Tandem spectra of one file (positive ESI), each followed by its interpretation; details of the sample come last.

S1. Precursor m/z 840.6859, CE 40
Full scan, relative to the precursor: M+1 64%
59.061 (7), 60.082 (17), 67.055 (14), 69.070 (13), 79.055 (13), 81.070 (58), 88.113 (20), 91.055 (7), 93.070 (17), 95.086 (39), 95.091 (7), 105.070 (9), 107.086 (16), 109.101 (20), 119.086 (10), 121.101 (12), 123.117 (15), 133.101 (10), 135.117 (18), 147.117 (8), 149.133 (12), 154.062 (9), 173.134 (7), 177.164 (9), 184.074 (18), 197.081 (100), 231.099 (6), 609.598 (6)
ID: By mass alone: 173.134 C13H17+, 149.133 C11H17+, 147.117 C11H15+, 135.117 C10H15+, 133.101 C10H13+, 123.117 C9H15+, 121.101 C9H13+, 119.086 C9H11+, 109.101 C8H13+, 107.086 C8H11+, 105.070 C8H9+, 95.086 C7H11+, 93.070 C7H9+, 91.055 C7H7+, 88.113 C5H14N+, 81.070 C6H9+, 79.055 C6H7+, 69.070 C5H9+, 67.055 C5H7+, 60.082 C3H10N+, 59.061 C2H7N2+. No formula scored well. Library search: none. tR 14.8 min.

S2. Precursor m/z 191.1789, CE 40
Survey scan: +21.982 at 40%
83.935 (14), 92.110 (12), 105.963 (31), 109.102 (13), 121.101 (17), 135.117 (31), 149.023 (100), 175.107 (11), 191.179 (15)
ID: Composition C14H23+; not identified further. A better scan would help confirm this. Some main peaks are unassigned, so the spectrum may be mixed. tR 14.9 min.

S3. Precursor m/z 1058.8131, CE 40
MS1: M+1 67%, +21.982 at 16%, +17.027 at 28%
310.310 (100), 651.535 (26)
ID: [M+H]+ of C63H112NO9P; a weak lead is CCC=CCC=CCC=CCC=CCC=CCC=CCCC(=O)OC(COC(=O)CCCCCCCCCCCCCCCCC)COP(=O)(O)OCCNC(=O)CCCCCCCCCCCCCCCCC or something close to it. Class: Glycerophospholipids. (p = 0.52). tR 14.8 min.
Fragment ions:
  310.310 = C20H40NO+
Structure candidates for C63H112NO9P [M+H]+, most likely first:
  0.30 CCC=CCC=CCC=CCC=CCC=CCC=CCCC(=O)OC(COC(=O)CCCCCCCCCCCCCCCCC)COP(=O)(O)OCCNC(=O)CCCCCCCCCCCCCCCCC
  0.24 CCC=CCC=CCC=CCC=CCC=CCC=CCCC(=O)OCC(COP(=O)(O)OCCNC(=O)CCCCCCCCCCCCCCCCC)OC(=O)CCCCCCCCCCCCCCCCC
  0.46 other

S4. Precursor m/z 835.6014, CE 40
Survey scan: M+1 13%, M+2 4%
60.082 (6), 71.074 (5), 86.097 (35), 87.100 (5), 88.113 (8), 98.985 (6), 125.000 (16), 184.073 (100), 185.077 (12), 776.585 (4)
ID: [M+H]+ of PC 40:6, C48H84NO8P. The selected precursor is its M+1 isotope peak. (p = 0.92). tR 14.5 min.

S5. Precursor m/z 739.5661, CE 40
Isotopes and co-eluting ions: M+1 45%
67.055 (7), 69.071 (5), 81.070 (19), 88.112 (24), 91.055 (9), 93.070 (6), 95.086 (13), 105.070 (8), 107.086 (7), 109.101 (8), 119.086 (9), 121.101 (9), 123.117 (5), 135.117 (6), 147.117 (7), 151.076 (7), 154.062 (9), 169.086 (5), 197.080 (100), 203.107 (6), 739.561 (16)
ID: By mass alone: 147.117 C11H15+, 135.117 C10H15+, 123.117 C9H15+, 121.101 C9H13+, 119.086 C9H11+, 109.101 C8H13+, 107.086 C8H11+, 105.070 C8H9+, 95.086 C7H11+, 93.070 C7H9+, 91.055 C7H7+, 88.112 C5H14N+, 81.070 C6H9+, 69.071 C5H9+, 67.055 C5H7+. No formula scored well. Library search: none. tR 14.8 min.

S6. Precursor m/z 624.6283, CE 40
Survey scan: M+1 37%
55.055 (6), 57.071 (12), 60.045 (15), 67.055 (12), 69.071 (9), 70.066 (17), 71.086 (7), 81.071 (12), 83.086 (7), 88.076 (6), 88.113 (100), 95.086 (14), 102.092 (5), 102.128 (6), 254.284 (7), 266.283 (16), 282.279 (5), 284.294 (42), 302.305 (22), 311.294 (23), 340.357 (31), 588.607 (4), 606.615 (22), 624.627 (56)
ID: Likely the lipid Cer 40:0;O2 (C40H81NO3, [M+H]+). A better scan would help confirm this. (p = 0.88). tR 14.5 min.
Fragment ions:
  624.627 = precursor
  588.607 = C40H78NO+ (loss of 2 H2O)
  340.357 = C22H46NO+
  311.294 = C20H39O2+
  302.305 = C18H40NO2+
  284.294 = C18H38NO+
  282.279 = C18H36NO+
  266.283 = C18H36N+
  254.284 = C17H36N+
  102.128 = C6H16N+
  102.092 = C5H12NO+
  95.086 = C7H11+
  88.113 = C5H14N+
  88.076 = C4H10NO+
  83.086 = C6H11+
  81.071 = C6H9+
  71.086 = C5H11+
  70.066 = C4H8N+
  69.071 = C5H9+
  67.055 = C5H7+
  60.045 = C2H6NO+
  57.071 = C4H9+
  55.055 = C4H7+

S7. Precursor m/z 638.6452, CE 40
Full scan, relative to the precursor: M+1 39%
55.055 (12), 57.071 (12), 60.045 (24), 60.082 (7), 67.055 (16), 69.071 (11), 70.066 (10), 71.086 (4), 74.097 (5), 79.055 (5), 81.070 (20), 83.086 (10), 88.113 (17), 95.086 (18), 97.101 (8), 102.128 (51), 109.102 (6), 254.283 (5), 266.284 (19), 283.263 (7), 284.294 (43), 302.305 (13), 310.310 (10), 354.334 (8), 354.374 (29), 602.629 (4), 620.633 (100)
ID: A weak lead: Cer 41:0;O2, C41H83NO3, [M+H]+. (p = 0.59). tR 14.6 min.
Fragment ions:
  620.633 = C41H82NO2+ (loss of H2O)
  602.629 = C41H80NO+ (loss of 2 H2O)
  354.374 = C23H48NO+
  310.310 = C20H40NO+
  302.305 = C18H40NO2+
  284.294 = C18H38NO+
  283.263 = C18H35O2+
  266.284 = C18H36N+
  109.102 = C8H13+
  102.128 = C6H16N+
  97.101 = C7H13+
  95.086 = C7H11+
  88.113 = C5H14N+
  83.086 = C6H11+
  81.070 = C6H9+
  79.055 = C6H7+
  74.097 = C4H12N+
  71.086 = C5H11+
  70.066 = C4H8N+
  69.071 = C5H9+
  67.055 = C5H7+
  60.082 = C3H10N+
  60.045 = C2H6NO+
  57.071 = C4H9+
  55.055 = C4H7+

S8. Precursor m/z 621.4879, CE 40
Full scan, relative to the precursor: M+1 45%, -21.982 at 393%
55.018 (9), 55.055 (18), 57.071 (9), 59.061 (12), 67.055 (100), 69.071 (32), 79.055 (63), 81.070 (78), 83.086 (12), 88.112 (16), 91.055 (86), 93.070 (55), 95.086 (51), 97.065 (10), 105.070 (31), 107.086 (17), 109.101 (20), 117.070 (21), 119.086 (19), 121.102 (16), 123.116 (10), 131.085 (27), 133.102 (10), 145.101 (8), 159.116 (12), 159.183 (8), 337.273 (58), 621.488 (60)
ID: Tentative composition C41H65O4+. tR 14.7 min.
Fragment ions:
  621.488 = precursor
  337.273 = C21H37O3+
  159.116 = C12H15+
  145.101 = C11H13+
  133.102 = C10H13+
  131.085 = C10H11+
  123.116 = C9H15+
  121.102 = C9H13+
  119.086 = C9H11+
  117.070 = C9H9+
  109.101 = C8H13+
  107.086 = C8H11+
  105.070 = C8H9+
  97.065 = C6H9O+
  95.086 = C7H11+
  93.070 = C7H9+
  91.055 = C7H7+
  83.086 = C6H11+
  81.070 = C6H9+
  79.055 = C6H7+
  69.071 = C5H9+
  67.055 = C5H7+
  57.071 = C4H9+
  55.055 = C4H7+
  55.018 = C3H3O+

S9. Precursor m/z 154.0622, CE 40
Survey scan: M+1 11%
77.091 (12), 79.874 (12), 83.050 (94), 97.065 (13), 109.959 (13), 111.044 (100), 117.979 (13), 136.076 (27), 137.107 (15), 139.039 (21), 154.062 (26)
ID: Tentative composition C6H8N3O2+. tR 14.5 min.

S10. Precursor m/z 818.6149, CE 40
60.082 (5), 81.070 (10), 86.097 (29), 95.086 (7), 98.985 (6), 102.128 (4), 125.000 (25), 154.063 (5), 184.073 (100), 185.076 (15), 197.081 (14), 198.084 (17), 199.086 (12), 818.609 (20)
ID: By mass alone: 95.086 C7H11+, 86.097 C5H12N+, 81.070 C6H9+, 60.082 C3H10N+. No formula scored well. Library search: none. The spectrum may be mixed. tR 14.5 min.

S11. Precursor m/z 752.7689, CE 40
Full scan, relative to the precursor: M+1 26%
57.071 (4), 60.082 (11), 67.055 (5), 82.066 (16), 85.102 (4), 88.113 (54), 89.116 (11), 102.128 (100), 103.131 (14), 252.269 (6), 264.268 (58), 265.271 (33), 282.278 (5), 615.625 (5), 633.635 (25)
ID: By mass alone: 102.128 C6H16N+, 88.113 C5H14N+, 82.066 C5H8N+, 60.082 C3H10N+. No formula scored well. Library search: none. tR 14.6 min.

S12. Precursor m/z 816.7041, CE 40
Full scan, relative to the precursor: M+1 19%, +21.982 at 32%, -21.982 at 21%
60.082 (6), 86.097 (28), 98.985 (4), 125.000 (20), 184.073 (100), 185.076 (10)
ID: By mass alone: 86.097 C5H12N+, 60.082 C3H10N+. No formula scored well. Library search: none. tR 14.7 min.

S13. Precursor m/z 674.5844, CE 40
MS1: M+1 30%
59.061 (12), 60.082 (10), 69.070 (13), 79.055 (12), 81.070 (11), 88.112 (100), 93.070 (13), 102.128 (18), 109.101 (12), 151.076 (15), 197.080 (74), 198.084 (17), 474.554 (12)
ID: A weak lead: Cer 41:1;O2, C41H81NO3, [M+K]+. This ion alone may not settle the call. (p = 0.52). tR 14.5 min.
Fragment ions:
  151.076 = C9H11O2+
  109.101 = C8H13+
  102.128 = C6H16N+
  93.070 = C7H9+
  88.112 = C5H14N+
  81.070 = C6H9+
  79.055 = C6H7+
  69.070 = C5H9+
  60.082 = C3H10N+

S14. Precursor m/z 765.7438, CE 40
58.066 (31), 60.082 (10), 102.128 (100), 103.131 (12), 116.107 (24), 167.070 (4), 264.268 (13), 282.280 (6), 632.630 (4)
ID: By mass alone: 102.128 C6H16N+, 60.082 C3H10N+, 58.066 C3H8N+. No formula scored well. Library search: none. The spectrum may be mixed. tR 14.7 min.

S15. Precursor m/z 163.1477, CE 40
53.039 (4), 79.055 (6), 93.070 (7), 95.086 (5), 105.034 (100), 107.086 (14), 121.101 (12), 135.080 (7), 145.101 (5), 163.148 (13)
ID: Tentative composition C12H19+. Some main peaks are unassigned, so the spectrum may be mixed. The spectrum may be mixed. tR 14.9 min.

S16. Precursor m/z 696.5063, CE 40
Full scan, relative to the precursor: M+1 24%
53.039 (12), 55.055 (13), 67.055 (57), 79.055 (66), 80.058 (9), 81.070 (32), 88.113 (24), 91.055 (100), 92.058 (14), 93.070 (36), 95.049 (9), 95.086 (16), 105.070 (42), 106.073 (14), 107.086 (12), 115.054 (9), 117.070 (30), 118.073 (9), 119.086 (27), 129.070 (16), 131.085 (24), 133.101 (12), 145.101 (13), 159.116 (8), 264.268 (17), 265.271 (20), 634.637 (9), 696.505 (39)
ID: By mass alone: 145.101 C11H13+, 133.101 C10H13+, 131.085 C10H11+, 129.070 C10H9+, 119.086 C9H11+, 117.070 C9H9+, 115.054 C9H7+, 107.086 C8H11+, 105.070 C8H9+, 95.086 C7H11+, 93.070 C7H9+, 91.055 C7H7+, 88.113 C5H14N+, 81.070 C6H9+, 79.055 C6H7+, 67.055 C5H7+, 55.055 C4H7+, 53.039 C4H5+. Tentative formulas, best first: C39H70NO9+, score 0.32. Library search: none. tR 14.7 min.

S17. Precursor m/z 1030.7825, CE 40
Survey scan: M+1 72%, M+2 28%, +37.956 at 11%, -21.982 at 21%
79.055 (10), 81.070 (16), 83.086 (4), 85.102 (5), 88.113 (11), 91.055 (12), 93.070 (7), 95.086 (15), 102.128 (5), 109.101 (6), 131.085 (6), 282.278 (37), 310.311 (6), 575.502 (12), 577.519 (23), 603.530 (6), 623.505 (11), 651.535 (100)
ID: [M+H]+ of C61H108NO9P; a weak lead is CCC=CCC=CCC=CCC=CCC=CCC=CCCCCCCCCCCCCCCCCC(=O)OCC(COP(=O)(O)OCCNC(=O)CCCCCCCCCCCCCCC)OC(=O)CCC or something close to it. (p = 0.51). tR 14.7 min.
Fragment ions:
  577.519 = C37H69O4+
  575.502 = C37H67O4+
  310.311 = C20H40NO+
  282.278 = C18H36NO+
  131.085 = C10H11+
  109.101 = C8H13+
  102.128 = C6H16N+
  95.086 = C7H11+
  93.070 = C7H9+
  91.055 = C7H7+
  88.113 = C5H14N+
  85.102 = C6H13+
  83.086 = C6H11+
  81.070 = C6H9+
  79.055 = C6H7+

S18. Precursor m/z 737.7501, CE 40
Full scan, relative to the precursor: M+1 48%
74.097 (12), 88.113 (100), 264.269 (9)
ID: By mass alone: 88.113 C5H14N+, 74.097 C4H12N+. Tentative formulas, best first: C47H97N2O3+, score 0.42. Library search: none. tR 14.6 min.

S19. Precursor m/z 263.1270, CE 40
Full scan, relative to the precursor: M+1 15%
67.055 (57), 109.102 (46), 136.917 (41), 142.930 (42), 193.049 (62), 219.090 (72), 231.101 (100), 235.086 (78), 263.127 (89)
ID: Tentative composition C15H19O4+. (p = 0.71). tR 14.9 min.
Fragment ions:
  263.127 = precursor
  231.101 = C14H15O3+ (loss of CH4O)
  193.049 = C10H9O4+ (loss of C5H10)
  109.102 = C8H13+
  67.055 = C5H7+
Structure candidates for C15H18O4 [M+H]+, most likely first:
  0.11 methyl 5-methoxy-2,2,7-trimethylchromene-8-carboxylate, COC(=O)c1c(C)cc(OC)c2c1OC(C)(C)C=C2
  0.89 other

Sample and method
Organism or sample type: Mus musculus
Mass spectrometer: Thermo Q Exactive Plus Orbitrap
Material: heart
Time: 2 weeks post-surgery
Method: positive ion mode, reversed phase C18
Genotype: Fgf21 floxed control (wild type)
Treatment: transverse aortic constriction
Run details: surgery: TAC
Dataset: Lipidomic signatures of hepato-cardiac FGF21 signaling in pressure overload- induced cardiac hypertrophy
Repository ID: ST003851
